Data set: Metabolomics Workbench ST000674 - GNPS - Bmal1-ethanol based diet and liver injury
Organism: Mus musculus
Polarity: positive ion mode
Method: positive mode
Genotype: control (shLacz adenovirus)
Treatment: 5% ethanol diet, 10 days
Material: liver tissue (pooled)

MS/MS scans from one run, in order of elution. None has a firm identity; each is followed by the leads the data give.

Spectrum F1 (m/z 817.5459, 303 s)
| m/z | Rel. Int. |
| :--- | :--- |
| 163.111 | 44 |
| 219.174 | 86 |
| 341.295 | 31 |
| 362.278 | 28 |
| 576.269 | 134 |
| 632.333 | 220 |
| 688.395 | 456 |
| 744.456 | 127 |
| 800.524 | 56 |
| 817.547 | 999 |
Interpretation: Neutral losses: NH3 to 800.524. Ion formula probably C48H73N4O7+. A better scan would help confirm this.

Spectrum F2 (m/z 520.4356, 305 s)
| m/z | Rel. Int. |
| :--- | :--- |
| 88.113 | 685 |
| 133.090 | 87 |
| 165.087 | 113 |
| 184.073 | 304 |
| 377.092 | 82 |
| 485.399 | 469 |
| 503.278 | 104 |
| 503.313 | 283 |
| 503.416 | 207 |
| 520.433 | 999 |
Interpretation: Neutral losses: H2O + NH3 to 485.399. Fragments with one fitting formula: 88.113 C5H14N+.

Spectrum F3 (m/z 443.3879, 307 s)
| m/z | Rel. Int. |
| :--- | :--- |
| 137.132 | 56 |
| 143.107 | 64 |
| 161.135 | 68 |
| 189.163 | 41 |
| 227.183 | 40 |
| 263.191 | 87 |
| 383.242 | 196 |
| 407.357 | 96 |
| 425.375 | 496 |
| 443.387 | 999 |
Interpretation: Ion formula C30H51O2+; adduct and structure open.

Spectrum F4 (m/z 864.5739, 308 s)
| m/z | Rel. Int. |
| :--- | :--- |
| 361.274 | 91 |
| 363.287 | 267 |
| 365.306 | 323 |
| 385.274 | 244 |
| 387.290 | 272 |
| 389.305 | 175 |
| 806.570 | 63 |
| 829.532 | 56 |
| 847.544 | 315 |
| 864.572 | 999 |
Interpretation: Ion formula probably C48H83NO10P+.

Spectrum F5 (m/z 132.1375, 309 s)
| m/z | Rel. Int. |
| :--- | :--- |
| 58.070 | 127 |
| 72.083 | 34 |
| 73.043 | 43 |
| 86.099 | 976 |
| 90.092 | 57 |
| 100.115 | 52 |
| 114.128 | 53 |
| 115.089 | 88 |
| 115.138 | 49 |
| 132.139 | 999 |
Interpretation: Ion formula probably C7H18NO+. This spectrum alone may not be enough to confirm it. Much of the strong signal is not assigned to this ion.

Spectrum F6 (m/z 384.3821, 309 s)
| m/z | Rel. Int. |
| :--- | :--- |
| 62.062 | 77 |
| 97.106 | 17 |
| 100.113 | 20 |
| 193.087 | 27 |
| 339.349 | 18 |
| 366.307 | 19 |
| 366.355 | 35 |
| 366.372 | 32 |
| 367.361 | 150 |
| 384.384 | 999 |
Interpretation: Neutral losses: H2O to 366.372. Ion formula C24H50NO2+; adduct and structure open.

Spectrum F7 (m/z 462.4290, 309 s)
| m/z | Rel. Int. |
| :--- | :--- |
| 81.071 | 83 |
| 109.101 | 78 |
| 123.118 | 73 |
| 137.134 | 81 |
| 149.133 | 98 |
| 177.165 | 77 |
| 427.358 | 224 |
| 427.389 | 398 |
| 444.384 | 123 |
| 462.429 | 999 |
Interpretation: Ion formula probably C30H56NO2+.

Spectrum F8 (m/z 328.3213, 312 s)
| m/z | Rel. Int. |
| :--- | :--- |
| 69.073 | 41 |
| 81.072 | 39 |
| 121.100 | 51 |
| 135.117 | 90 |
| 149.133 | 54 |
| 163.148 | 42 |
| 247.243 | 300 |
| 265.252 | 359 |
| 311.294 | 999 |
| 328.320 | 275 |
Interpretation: Probably FA 18:1 ethyl ester, C20H38O2, as [M+NH4]+.
